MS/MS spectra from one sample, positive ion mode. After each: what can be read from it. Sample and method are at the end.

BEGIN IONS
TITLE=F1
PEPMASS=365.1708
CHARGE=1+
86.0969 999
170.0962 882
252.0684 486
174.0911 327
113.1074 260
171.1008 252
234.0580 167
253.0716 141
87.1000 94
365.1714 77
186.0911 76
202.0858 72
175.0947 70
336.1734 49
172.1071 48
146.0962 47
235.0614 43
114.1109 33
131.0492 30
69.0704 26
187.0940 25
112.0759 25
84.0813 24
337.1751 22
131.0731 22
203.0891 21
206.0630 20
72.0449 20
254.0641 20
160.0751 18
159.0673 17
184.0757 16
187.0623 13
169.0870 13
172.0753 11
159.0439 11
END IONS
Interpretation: Ion C18H26N3O3S+, likely [M+H]+ of C18H25N3O3S; structure open. Likely class: Naphthalenes. What was isolated is the M+1 isotope of that ion. (p = 0.85). Retention 707 s.

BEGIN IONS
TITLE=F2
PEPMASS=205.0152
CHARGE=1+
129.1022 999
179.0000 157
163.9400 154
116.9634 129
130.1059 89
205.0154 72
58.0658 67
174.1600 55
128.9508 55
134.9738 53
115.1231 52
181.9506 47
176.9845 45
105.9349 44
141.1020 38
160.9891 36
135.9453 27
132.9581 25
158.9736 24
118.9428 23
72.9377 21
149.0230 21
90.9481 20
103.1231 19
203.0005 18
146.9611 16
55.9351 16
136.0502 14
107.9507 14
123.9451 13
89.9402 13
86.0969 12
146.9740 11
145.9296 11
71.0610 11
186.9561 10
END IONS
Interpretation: Unknown. Retention 95 s.

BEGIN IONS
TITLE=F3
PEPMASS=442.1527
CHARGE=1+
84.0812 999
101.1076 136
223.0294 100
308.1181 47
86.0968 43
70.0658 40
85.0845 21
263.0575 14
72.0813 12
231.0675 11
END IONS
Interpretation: Small ions: 101.1076 C5H13N2+, 84.0812 C5H10N+. Commonly read as 84.0812 (lysine or pipecolate immonium), though other structures fit. Candidate ion formulas, none certain: C21H24N5O4S+ 0.44. Retention 523 s.

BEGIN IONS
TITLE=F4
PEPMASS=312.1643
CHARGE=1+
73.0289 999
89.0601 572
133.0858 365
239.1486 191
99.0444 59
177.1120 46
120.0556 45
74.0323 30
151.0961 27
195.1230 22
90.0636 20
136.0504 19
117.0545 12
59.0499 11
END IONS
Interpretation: Ion C12H26NO8+, likely [M+NH4]+ of C12H22O8; structure open. Likely class: Carboxylic acids and derivatives. (p = 0.73). Retention 434 s.
Ranked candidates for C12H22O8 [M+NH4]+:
  O=COCCOCCOCCOCCOCCOC=O (in silico) 18%
  not listed 82%
Peak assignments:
  239.1486: C10H23O6+ (loss of C2H3NO2)
  177.1120: C8H17O4+
  133.0858: C6H13O3+
  99.0444: C5H7O2+
  89.0601: C4H9O2+
  73.0289: C3H5O2+

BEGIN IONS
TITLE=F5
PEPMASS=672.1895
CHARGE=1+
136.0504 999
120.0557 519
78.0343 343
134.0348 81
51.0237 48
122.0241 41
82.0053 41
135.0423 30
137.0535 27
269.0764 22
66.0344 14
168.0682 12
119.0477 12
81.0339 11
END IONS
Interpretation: Candidate ion formulas, none certain: C34H29ClF2N7O4+ 0.51; C25H31FN7O14+ 0.49. If right, neutral C34H28ClF2N7O4, [M+H]+. Assuming C34H29ClF2N7O4+: assigned ions: 136.0504 C6H6N3O+, 134.0348 C6H4N3O+, 120.0557 C6H6N3+, 82.0053 CH5ClNO+. Retention 363 s.

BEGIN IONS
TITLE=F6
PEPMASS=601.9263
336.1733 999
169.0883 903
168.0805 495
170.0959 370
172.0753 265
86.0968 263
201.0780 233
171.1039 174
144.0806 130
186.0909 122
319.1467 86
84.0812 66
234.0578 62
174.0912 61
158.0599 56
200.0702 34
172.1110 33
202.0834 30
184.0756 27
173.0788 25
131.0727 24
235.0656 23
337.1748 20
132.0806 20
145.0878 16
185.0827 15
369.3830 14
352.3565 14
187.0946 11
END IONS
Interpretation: Small ions: 158.0599 C10H8NO+, 86.0968 C5H12N+, 84.0812 C5H10N+. Retention 44 s.

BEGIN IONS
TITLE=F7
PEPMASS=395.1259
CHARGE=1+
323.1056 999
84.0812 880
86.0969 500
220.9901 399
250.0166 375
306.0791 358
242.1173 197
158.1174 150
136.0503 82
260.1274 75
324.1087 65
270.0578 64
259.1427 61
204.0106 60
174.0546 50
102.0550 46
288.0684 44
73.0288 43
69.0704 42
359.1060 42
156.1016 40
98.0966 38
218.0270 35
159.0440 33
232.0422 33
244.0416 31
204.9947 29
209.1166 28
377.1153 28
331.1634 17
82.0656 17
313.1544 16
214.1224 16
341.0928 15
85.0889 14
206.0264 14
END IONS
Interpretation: Ion C18H23N2O6S+, likely [M+H]+ of C18H22N2O6S; structure open. Likely class: Naphthalenes. (p = 0.92). Retention 629 s.
Peak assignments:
  359.1060: C18H19N2O4S+ (loss of 2 H2O)
  306.0791: C15H16NO4S+ (loss of C3H7NO2)
  250.0166: C11H8NO4S+
  242.1173: C15H16NO2+
  174.0546: C10H8NO2+
  158.1174: C8H16NO2+
  102.0550: C4H8NO2+
  86.0969: C5H12N+
  84.0812: C5H10N+
  73.0288: C3H5O2+
  69.0704: C5H9+

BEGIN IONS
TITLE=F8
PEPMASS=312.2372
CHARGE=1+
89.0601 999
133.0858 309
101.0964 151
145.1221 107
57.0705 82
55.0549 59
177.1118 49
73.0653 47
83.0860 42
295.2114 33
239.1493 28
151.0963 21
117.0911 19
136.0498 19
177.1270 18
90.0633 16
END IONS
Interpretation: Likely 2-[2-[2-[2-(2-butoxyethoxy)ethoxy]ethoxy]ethoxy]ethanol, CCCCOCCOCCOCCOCCOCCO (C14H30O6, [M+NH4]+). (p = 0.75). Retention 565 s.
Ranked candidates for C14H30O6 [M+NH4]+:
  2-[2-[2-[2-(2-butoxyethoxy)ethoxy]ethoxy]ethoxy]ethanol, CCCCOCCOCCOCCOCCOCCO 75%
  not listed 25%
Peak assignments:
  145.1221: C8H17O2+ from *CCOCCOCCCC
  133.0858: C6H13O3+ from *CCOCCOCCO
  101.0964: C6H13O+ from *CCOCCCC
  89.0601: C4H9O2+ from *CCOCCO
  83.0860: C6H11+
  73.0653: C4H9O+ from *OCCCC
  57.0705: C4H9+ from *CCCC
  55.0549: C4H7+

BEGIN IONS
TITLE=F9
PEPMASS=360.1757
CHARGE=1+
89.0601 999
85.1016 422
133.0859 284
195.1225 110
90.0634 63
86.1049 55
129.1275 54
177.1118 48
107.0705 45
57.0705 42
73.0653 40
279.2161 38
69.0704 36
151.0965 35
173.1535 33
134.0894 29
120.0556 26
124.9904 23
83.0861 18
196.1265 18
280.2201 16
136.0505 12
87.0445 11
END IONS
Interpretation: [M+H]+ of C14H30O8S; best candidate, uncertain: CCCCCCOCCOCCOCCOCCOS(=O)(=O)O. What was isolated is the M+1 isotope of that ion. (p = 0.69). Retention 674 s.

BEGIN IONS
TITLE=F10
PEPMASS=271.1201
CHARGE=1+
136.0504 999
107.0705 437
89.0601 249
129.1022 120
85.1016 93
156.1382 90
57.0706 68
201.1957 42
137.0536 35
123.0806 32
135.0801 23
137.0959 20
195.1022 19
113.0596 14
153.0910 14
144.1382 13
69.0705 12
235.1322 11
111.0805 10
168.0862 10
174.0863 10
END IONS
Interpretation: Small ions: 156.1382 C9H18NO+, 136.0504 C6H6N3O+, 129.1022 C6H13N2O+, 107.0705 C4H11O3+, 89.0601 C4H9O2+, 85.1016 C6H13+. Commonly read as 89.0601 (polyethylene glycol unit), though other structures fit. Retention 628 s.

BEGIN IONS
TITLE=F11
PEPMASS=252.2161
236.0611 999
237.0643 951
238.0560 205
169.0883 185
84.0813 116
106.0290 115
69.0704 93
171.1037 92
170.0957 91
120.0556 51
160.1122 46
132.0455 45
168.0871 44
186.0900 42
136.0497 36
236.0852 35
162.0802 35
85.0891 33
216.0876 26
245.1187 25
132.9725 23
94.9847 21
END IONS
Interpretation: The ion is C12H30NO4+. A better scan would help confirm this. Retention 536 s.

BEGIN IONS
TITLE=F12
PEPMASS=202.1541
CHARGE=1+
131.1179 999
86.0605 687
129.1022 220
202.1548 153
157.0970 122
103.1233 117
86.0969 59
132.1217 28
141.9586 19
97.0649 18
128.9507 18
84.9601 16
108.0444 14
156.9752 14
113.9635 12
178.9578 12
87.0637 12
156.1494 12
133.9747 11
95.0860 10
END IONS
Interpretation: Ion C9H20N3O2+, likely [M+H]+ of C9H19N3O2; structure open. (p = 0.75). Retention 266 s.
Ranked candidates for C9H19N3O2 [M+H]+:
  N-[3-(dimethylamino)propyl]-N-(ethylcarbamoyl)formamide, CCNC(=O)N(C=O)CCCN(C)C 25%
  not listed 75%
Peak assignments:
  202.1548: C9H20N3O2+ precursor
  157.0970: C7H13N2O2+ (loss of C2H7N)
  131.1179: C6H15N2O+ (loss of C3H5NO)
  129.1022: C6H13N2O+ (loss of C3H7NO)
  103.1233: C5H15N2+ (loss of C4H5NO2)
  86.0969: C5H12N+
  86.0605: C4H8NO+

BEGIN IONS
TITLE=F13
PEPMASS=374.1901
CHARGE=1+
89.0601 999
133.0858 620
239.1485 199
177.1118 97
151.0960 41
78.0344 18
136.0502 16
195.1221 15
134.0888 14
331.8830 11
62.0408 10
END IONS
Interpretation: Small ions: 133.0858 C6H13O3+, 89.0601 C4H9O2+. Commonly read as 133.0858 (polyethylene glycol unit), 89.0601 (polyethylene glycol unit), though other structures fit. Retention 312 s.

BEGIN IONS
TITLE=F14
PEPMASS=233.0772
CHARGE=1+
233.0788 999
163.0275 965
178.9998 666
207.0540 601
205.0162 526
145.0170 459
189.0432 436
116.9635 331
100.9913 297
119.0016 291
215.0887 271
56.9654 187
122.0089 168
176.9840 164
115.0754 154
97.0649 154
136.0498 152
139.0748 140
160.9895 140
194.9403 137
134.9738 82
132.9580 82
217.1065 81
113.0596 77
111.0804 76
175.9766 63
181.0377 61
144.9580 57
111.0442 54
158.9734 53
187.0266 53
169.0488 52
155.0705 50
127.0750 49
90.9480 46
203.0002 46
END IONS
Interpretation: The ion is C11H14NaO4+. Another ion of the same compound would help confirm this. Some main peaks are unassigned, so the spectrum may be mixed. Retention 285 s.

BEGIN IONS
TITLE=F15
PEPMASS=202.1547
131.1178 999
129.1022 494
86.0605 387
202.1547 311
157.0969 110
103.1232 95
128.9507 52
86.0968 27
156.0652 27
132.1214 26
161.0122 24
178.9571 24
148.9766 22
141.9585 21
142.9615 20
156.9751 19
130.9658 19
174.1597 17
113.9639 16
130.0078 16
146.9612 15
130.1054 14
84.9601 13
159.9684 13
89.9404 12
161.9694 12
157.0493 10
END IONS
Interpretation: Ion C9H20N3O2+, likely [M+H]+ of C9H19N3O2; structure open. (p = 0.74). Retention 50 s.
Ranked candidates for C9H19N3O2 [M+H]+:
  N-[3-(dimethylamino)propyl]-N-(ethylcarbamoyl)formamide, CCNC(=O)N(C=O)CCCN(C)C 25%
  not listed 75%
Peak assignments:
  202.1547: C9H20N3O2+ precursor
  157.0969: C7H13N2O2+ (loss of C2H7N)
  131.1178: C6H15N2O+ (loss of C3H5NO)
  129.1022: C6H13N2O+ (loss of C3H7NO)
  103.1232: C5H15N2+ (loss of C4H5NO2)
  86.0605: C4H8NO+

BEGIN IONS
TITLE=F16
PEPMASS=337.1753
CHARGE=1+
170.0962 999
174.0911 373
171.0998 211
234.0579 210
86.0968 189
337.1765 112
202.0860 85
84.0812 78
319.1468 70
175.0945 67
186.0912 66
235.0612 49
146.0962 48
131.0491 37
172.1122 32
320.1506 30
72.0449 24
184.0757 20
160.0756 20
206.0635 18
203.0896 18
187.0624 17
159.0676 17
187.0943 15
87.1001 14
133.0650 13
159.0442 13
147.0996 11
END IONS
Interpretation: Likely Dansylcadaverine, CN(C)c1cccc2c(S(=O)(=O)NCCCCCN)cccc12 (C17H25N3O2S, [M+H]+). What was isolated is the M+1 isotope of that ion. (p = 0.78). Retention 502 s.

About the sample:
Source given for the study: environmental samples
Method: carboxylic derivatization
Dataset: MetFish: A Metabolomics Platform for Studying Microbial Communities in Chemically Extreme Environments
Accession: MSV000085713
